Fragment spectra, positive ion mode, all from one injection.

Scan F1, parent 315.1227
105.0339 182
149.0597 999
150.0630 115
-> [M+H]+ of C18H18O5; best candidate, uncertain: Diethylene glycol dibenzoate, O=C(OCCOCCOC(=O)c1ccccc1)c1ccccc1. RT 304 s.
Annotated peaks: m/z 105.0339 C7H5O+ | m/z 149.0597 C9H9O2+ loss of C9H10O3
Chance of each structure for C18H18O5 [M+H]+: Diethylene glycol dibenzoate, O=C(OCCOCCOC(=O)c1ccccc1)c1ccccc1, p=0.54 | other, p=0.46

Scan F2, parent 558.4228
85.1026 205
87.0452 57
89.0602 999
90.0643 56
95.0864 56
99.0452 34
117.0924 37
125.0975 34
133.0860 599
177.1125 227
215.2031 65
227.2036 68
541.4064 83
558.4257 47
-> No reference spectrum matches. No formula scored well. Low-mass fragments fit 133.0860 C6H13O3+, 89.0602 C4H9O2+. Possible markers: 133.0860 (polyethylene glycol unit), 89.0602 (polyethylene glycol unit). RT 304 s.

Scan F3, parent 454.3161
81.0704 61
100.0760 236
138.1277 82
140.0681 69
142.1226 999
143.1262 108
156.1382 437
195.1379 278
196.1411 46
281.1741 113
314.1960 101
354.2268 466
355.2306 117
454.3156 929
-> Likely formula C25H43NO6 ([M+H]+, ion C25H44NO6+). RT 305 s.
Annotated peaks: m/z 81.0704 C6H9+ | m/z 100.0760 C5H10NO+ | m/z 138.1277 C9H16N+ | m/z 142.1226 C8H16NO+ | m/z 156.1382 C9H18NO+ | m/z 195.1379 C12H19O2+ | m/z 314.1960 C16H28NO5+ loss of C9H16O | m/z 454.3156 C25H44NO6+ precursor

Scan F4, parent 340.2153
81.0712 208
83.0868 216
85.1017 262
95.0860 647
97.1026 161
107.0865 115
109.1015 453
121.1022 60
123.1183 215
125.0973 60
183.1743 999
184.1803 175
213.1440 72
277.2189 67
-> Best ion formula, uncertain: C15H34NO5S+. This ion alone may not settle the call. RT 305 s.
Annotated peaks: m/z 85.1017 C6H13+ | m/z 95.0860 C7H11+ | m/z 107.0865 C8H11+ | m/z 109.1015 C8H13+ | m/z 121.1022 C9H13+ | m/z 125.0973 C8H13O+ | m/z 183.1743 C12H23O+ loss of C3H11NO4S

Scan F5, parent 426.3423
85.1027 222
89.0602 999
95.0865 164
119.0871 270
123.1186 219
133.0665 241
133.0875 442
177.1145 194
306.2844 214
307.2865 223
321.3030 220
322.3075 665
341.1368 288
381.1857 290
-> Composition C21H48NO7+; not identified further. A better scan would help confirm this. RT 306 s.

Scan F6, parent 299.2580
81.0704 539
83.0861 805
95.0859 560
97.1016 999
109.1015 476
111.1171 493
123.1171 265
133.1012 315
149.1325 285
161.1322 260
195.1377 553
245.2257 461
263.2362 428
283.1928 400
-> Likely formula C18H34O3 ([M+H]+, ion C18H35O3+). RT 307 s.
Annotated peaks: m/z 81.0704 C6H9+ | m/z 83.0861 C6H11+ | m/z 95.0859 C7H11+ | m/z 97.1016 C7H13+ | m/z 109.1015 C8H13+ loss of C10H22O3 | m/z 111.1171 C8H15+ loss of C10H20O3 | m/z 123.1171 C9H15+ loss of C9H20O3 | m/z 133.1012 C10H13+ loss of C8H22O3 | m/z 149.1325 C11H17+ loss of C7H18O3 | m/z 161.1322 C12H17+ loss of C6H18O3
Chance of each structure for C18H34O3 [M+H]+: FA 18:1+1O, CCCCCCCCC1OC1CCCCCCCC(=O)O, p=0.30 | 10-Oxooctadecanoic acid, CCCCCCCCC(=O)CCCCCCCCC(=O)O, p=0.05 | 12-Oxooctadecanoic acid, CCCCCCC(=O)CCCCCCCCCCC(=O)O, p=0.04 | other, p=0.61

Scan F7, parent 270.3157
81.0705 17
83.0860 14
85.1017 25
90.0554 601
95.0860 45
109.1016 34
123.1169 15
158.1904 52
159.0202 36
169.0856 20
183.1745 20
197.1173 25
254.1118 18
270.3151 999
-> Composition C18H40N+; not identified further. RT 308 s.

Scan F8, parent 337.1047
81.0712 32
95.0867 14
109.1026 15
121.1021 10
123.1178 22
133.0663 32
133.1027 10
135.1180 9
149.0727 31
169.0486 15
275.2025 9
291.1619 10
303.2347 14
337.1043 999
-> Best ion formula, uncertain: C18H18NaO5+. A better scan would help confirm this. RT 308 s.

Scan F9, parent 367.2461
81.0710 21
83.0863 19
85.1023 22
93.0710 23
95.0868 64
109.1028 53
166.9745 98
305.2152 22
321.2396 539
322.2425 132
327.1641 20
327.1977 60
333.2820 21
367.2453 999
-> Tentatively bempedoic acid, CC(C)(CCCCCC(O)CCCCCC(C)(C)C(=O)O)C(=O)O or a related isomer (C19H36O5, [M+Na]+). RT 309 s.
Annotated peaks: m/z 85.1023 C6H13+ | m/z 93.0710 C7H9+ | m/z 321.2396 C18H34NaO3+ loss of CH2O2 | m/z 367.2453 C19H36NaO5+ precursor
Chance of each structure for C19H36O5 [M+Na]+: bempedoic acid, CC(C)(CCCCCC(O)CCCCCC(C)(C)C(=O)O)C(=O)O, p=0.65 | other, p=0.35

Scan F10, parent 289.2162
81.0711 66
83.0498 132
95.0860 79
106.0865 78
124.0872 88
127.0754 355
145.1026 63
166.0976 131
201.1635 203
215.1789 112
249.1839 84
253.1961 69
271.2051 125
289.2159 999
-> Composition C19H29O2+; not identified further. RT 309 s.

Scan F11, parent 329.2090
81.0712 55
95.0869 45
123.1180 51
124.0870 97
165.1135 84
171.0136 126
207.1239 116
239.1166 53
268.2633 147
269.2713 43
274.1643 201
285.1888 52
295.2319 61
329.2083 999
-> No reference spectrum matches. No formula scored well. Low-mass fragments fit 124.0870 C6H10N3+. RT 309 s.

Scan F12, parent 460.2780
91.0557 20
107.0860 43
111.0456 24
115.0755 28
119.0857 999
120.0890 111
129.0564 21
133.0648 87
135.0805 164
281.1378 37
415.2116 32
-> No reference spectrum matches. No formula scored well. Low-mass fragments fit 135.0805 C9H11O+, 119.0857 C9H11+. RT 310 s.

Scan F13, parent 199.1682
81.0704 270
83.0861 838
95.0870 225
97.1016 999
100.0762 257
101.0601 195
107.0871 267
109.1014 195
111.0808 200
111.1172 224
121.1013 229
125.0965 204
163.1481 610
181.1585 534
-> Likely formula C12H22O2 ([M+H]+, ion C12H23O2+). RT 310 s.
Annotated peaks: m/z 81.0704 C6H9+ loss of C6H14O2 | m/z 83.0861 C6H11+ loss of C6H12O2 | m/z 97.1016 C7H13+ loss of C5H10O2 | m/z 101.0601 C5H9O2+ loss of C7H14 | m/z 109.1014 C8H13+ loss of C4H10O2 | m/z 111.0808 C7H11O+ loss of C5H12O | m/z 111.1172 C8H15+ loss of C4H8O2 | m/z 121.1013 C9H13+ loss of C3H10O2 | m/z 125.0965 C8H13O+ loss of C4H10O | m/z 163.1481 C12H19+ loss of 2 H2O | m/z 181.1585 C12H21O+ loss of H2O

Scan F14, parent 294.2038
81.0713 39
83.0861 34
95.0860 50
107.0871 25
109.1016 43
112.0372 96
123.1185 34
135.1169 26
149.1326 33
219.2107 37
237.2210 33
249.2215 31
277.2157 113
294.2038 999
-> Composition C15H29NNaO3+; not identified further. This ion alone may not settle the call. RT 312 s.

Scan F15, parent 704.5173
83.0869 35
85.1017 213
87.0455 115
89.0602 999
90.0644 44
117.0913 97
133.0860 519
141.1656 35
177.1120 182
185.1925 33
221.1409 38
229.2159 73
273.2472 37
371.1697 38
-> Tentatively CCCCCCCCCCOCCOCCOCCOCCOCCOCCOCCOCCOCCOCCOCCOCCO or a related isomer (C34H70O13, [M+NH4]+). RT 312 s.
Annotated peaks: m/z 85.1017 C6H13+ | m/z 89.0602 C4H9O2+ | m/z 117.0913 C6H13O2+ | m/z 133.0860 C6H13O3+ | m/z 177.1120 C8H17O4+ | m/z 229.2159 C14H29O2+
Chance of each structure for C34H70O13 [M+NH4]+: CCCCCCCCCCOCCOCCOCCOCCOCCOCCOCCOCCOCCOCCOCCOCCO, p=0.53 | other, p=0.47

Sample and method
Source: Homo sapiens
MS platform: Q Exactive
Preparation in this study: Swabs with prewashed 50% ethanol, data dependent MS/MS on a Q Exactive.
Extract: 50% ethanol swab
Material: skin or object surface swab
Title: MS Group 4 Person 4.1 through 4.4
